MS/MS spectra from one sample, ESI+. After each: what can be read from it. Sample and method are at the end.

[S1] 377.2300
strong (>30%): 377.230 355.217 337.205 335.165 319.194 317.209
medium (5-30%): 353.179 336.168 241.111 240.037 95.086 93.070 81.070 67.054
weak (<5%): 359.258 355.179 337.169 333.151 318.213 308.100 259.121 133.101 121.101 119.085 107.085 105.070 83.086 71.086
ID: Ion formula probably C20H34NaO5+. This ion alone may not settle the call. RT 393 s.

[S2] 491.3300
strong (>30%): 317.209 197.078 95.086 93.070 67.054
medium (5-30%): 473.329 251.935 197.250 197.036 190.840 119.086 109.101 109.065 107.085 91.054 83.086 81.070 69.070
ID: Low-mass fragments fit 119.086 C9H11+, 109.101 C8H13+, 109.065 C7H9O+, 107.085 C8H11+, 95.086 C7H11+, 93.070 C7H9+, 91.054 C7H7+, 83.086 C6H11+, 81.070 C6H9+, 69.070 C5H9+, 67.054 C5H7+. RT 393 s.

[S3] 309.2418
strong (>30%): 309.242 [C19H33O3+ (precursor)] 291.195 277.216 [C18H29O2+ (loss of CH4O)] 121.101 [C9H13+] 109.065 [C7H9O+] 107.086 [C8H11+] 105.070 [C8H9+] 99.080 [C6H11O+] 95.085 [C7H11+] 95.049 [C6H7O+] 93.070 [C7H9+] 83.086 [C6H11+] 81.070 [C6H9+] 79.054 [C6H7+] 69.070 [C5H9+] 67.055 [C5H7+] 55.055 [C4H7+]
medium (5-30%): 167.143 [C11H19O+] 137.060 [C8H9O2+] 135.117 [C10H15+] 133.101 [C10H13+] 125.096 [C8H13O+] 119.085 [C9H11+] 109.101 [C8H13+] 97.101 [C7H13+] 97.065 [C6H9O+] 91.054 [C7H7+] 71.086 [C5H11+]
ID: Tentatively the lipid FA 18:3;O methyl ester (C19H32O3, [M+H]+). (p = 0.63). RT 394 s.

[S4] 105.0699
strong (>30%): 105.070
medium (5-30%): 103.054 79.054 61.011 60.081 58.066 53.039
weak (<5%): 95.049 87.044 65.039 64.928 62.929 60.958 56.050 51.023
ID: Composition C8H9+; not identified further. RT 394 s.

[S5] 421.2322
strong (>30%): 421.233 [C18H39NaO7P+ (precursor)] 321.144 [C12H27NaO6P+] 146.982 [C2H5NaO4P+]
medium (5-30%): 221.055 [C6H15NaO5P+] 203.044 [C6H13NaO4P+] 124.039 107.086 [C8H11+] 95.085 [C7H11+] 81.070 [C6H9+]
weak (<5%): 403.286 370.243 305.210 171.117 159.117 [C12H15+] 159.076 149.133 145.101 [C11H13+] 135.117 [C10H15+] 133.101 [C10H13+] 121.101 [C9H13+] 119.085 [C9H11+] 110.938 109.101 [C8H13+] 97.101 93.070 71.086 67.054 [C5H7+]
ID: Likely Tri(butoxyethyl)phosphate, CCCCOCCOP(=O)(OCCOCCCC)OCCOCCCC (C18H39O7P, [M+Na]+). Class: Organic phosphoric acids and derivatives. (p = 0.80). RT 395 s.
Chance of each structure for C18H39O7P [M+Na]+: 0.80 Tri(butoxyethyl)phosphate, CCCCOCCOP(=O)(OCCOCCCC)OCCOCCCC; 0.06 tris[2-(2-methylpropoxy)ethyl] phosphate, CC(C)COCCOP(=O)(OCCOCC(C)C)OCCOCC(C)C; 0.14 not listed

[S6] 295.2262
strong (>30%): 277.216 [C18H29O2+ (loss of H2O)] 161.132 [C12H17+] 151.112 [C10H15O+] 109.101 [C8H13+] 107.086 [C8H11+] 105.070 [C8H9+] 99.080 [C6H11O+] 95.085 [C7H11+] 95.049 [C6H7O+] 93.070 [C7H9+] 81.070 [C6H9+] 79.054 [C6H7+] 71.086 [C5H11+] 69.070 [C5H9+] 67.055 [C5H7+]
medium (5-30%): 295.225 [C18H31O3+ (precursor)] 179.143 [C12H19O+] 149.133 [C11H17+] 147.117 [C11H15+] 135.117 [C10H15+] 133.101 [C10H13+] 125.096 [C8H13O+] 121.101 [C9H13+] 119.085 [C9H11+] 91.054 [C7H7+] 83.086 [C6H11+] 81.034 [C5H5O+] 55.055 [C4H7+]
ID: Likely formula C18H30O3 ([M+H]+, ion C18H31O3+). Class: Fatty Acyls. (p = 0.99). RT 395 s.

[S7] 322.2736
strong (>30%): 62.060 [C2H8NO+]
medium (5-30%): 322.274 [C20H36NO2+ (precursor)] 261.220 [C18H29O+ (loss of C2H7NO)] 206.153 [C13H20NO+] 135.117 [C10H15+] 121.101 [C9H13+] 109.101 [C8H13+] 107.086 [C8H11+] 95.085 [C7H11+] 93.070 [C7H9+] 81.070 [C6H9+] 79.054 [C6H7+] 71.086 [C5H11+] 69.070 [C5H9+] 67.055 [C5H7+]
weak (<5%): 305.246 304.231 149.132 123.117 105.070 83.086
ID: Tentatively the lipid NAE 18:3 (C20H35NO2, [M+H]+). (p = 0.96). RT 395 s.

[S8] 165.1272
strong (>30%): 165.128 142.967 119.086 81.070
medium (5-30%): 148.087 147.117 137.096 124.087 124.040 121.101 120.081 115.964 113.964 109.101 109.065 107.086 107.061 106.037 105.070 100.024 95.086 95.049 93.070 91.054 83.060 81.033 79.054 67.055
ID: Mass differences fit H2O to 147.117, C2H4 to 137.096, C2H6O to 119.086, C4H8 to 109.065. Low-mass fragments fit 147.117 C11H15+, 137.096 C9H13O+, 124.087 C6H10N3+, 121.101 C9H13+, 120.081 C8H10N+, 119.086 C9H11+, 109.101 C8H13+, 109.065 C7H9O+, 107.086 C8H11+, 107.061 C6H7N2+, 105.070 C8H9+, 95.086 C7H11+, 95.049 C6H7O+, 93.070 C7H9+, 91.054 C7H7+, 81.070 C6H9+, 81.033 C5H5O+, 79.054 C6H7+, 67.055 C5H7+. RT 397 s.

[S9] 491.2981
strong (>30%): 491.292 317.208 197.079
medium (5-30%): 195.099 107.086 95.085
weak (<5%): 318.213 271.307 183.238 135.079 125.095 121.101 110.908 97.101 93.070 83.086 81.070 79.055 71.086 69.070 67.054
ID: Tentative formulas, best first: C26H44NaO7+ 0.13. Low-mass fragments fit 107.086 C8H11+, 97.101 C7H13+, 95.085 C7H11+, 81.070 C6H9+. RT 397 s.

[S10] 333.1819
strong (>30%): 315.232 315.193 289.180 269.142 191.143 [C13H19O+] 147.118 [C11H15+] 133.102 [C10H13+] 123.117 [C9H15+] 121.101 [C9H13+] 109.102 [C8H13+] 107.086 [C8H11+] 95.085 [C7H11+] 95.022 93.070 [C7H9+] 81.070 [C6H9+] 79.054 [C6H7+] 69.070 [C5H9+] 57.070 [C4H9+]
ID: Tentatively the lipid FA 18:3;O (C18H30O3, [M+K]+). This ion alone may not settle the call. (p = 0.50). RT 397 s.

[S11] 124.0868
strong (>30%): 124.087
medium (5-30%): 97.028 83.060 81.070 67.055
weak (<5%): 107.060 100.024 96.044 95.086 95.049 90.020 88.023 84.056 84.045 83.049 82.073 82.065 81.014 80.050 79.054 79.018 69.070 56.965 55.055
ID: Composition C6H10N3+; not identified further. RT 398 s.

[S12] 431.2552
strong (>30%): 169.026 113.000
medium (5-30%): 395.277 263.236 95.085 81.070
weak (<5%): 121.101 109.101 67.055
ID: Tentative formulas, best first: C22H40O6P+ 0.69; C24H40KO4+ 0.15; C27H36NaO3+ 0.11. If right, neutral C22H39O6P, [M+H]+. Assuming C22H40O6P+: fragment formulas: 263.236 C18H31O+, 169.026 C4H10O5P+, 113.000 CH6O4P+, 109.101 C8H13+, 95.085 C7H11+, 81.070 C6H9+, 67.055 C5H7+. RT 398 s.

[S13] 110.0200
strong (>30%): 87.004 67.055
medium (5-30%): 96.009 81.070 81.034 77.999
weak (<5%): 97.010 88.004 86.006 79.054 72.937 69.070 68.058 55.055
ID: No annotation. RT 399 s.

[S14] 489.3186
strong (>30%): 489.320 [C24H50KO7+ (precursor)]
medium (5-30%): 109.101 [C8H13+] 95.085 [C7H11+] 81.070 [C6H9+] 67.054 [C5H7+]
weak (<5%): 247.130 190.064 133.101 [C10H13+] 131.086 [C10H11+] 119.085 [C9H11+] 107.085 [C8H11+] 93.070 [C7H9+] 89.928 85.004 83.086 [C6H11+] 71.086 [C5H11+] 69.070 [C5H9+] 67.008
ID: Ion formula probably C24H50KO7+. This ion alone may not settle the call. (p = 0.54). RT 399 s.

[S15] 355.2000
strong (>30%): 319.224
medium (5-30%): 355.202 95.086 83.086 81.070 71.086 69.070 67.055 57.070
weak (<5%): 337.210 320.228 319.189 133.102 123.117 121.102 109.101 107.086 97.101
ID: Mass differences fit HCl to 319.224. Low-mass fragments fit 95.086 C7H11+, 83.086 C6H11+, 81.070 C6H9+, 71.086 C5H11+, 69.070 C5H9+, 67.055 C5H7+, 57.070 C4H9+. RT 400 s.

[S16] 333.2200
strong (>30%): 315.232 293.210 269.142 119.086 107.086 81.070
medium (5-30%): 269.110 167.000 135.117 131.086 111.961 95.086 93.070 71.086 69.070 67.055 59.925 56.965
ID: Low-mass fragments fit 135.117 C10H15+, 131.086 C10H11+, 119.086 C9H11+, 107.086 C8H11+, 95.086 C7H11+, 93.070 C7H9+, 81.070 C6H9+, 71.086 C5H11+, 69.070 C5H9+, 67.055 C5H7+. RT 400 s.

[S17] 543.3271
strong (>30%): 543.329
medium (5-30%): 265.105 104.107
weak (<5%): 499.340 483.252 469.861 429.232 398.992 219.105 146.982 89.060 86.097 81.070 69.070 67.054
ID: Low-mass fragments fit 104.107 C5H14NO+, 89.060 C4H9O2+, 86.097 C5H12N+, 81.070 C6H9+, 69.070 C5H9+, 67.054 C5H7+. RT 403 s.

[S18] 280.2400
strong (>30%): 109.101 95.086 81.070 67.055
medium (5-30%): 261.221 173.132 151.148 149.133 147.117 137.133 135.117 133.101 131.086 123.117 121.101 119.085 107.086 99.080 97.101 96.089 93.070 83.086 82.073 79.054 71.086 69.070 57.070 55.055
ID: Low-mass fragments fit 151.148 C11H19+, 149.133 C11H17+, 147.117 C11H15+, 137.133 C10H17+, 135.117 C10H15+, 133.101 C10H13+, 123.117 C9H15+, 121.101 C9H13+, 119.085 C9H11+, 109.101 C8H13+, 107.086 C8H11+, 99.080 C6H11O+, 97.101 C7H13+, 95.086 C7H11+, 93.070 C7H9+, 83.086 C6H11+, 81.070 C6H9+, 79.054 C6H7+, 71.086 C5H11+, 69.070 C5H9+, 67.055 C5H7+, 57.070 C4H9+, 55.055 C4H7+. RT 404 s.

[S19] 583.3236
strong (>30%): 341.304 [C21H41O3+] 155.010 [C3H8O5P+]
medium (5-30%): 292.993 289.102 109.101 [C8H13+] 98.984 [H4O4P+] 95.086 [C7H11+] 93.070 [C7H9+] 83.085 [C6H11+] 81.070 [C6H9+] 71.086 [C5H11+] 69.070 [C5H9+] 67.055 [C5H7+] 57.070 [C4H9+]
weak (<5%): 179.914 98.024 82.096
ID: Likely the lipid LPI 18:0 (C27H53O12P, [M+H-H2O]+). (p = 0.79). RT 404 s.

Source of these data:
Source given for the study: C57BL/6N
Instrument: Q Exactive
Study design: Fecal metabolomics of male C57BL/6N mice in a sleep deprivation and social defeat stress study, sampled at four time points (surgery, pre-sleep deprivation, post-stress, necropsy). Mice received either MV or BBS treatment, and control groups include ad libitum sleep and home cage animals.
Time: post stress
Material: control food
Latitude and longitude as deposited: 42.06 N, 87.67 W
Method: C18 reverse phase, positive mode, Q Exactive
Extract: methanol-water (1:1)
Project: ONR Primary - Stool
Keywords: sleep, GNPS, ONR, Stool, Metabolomics
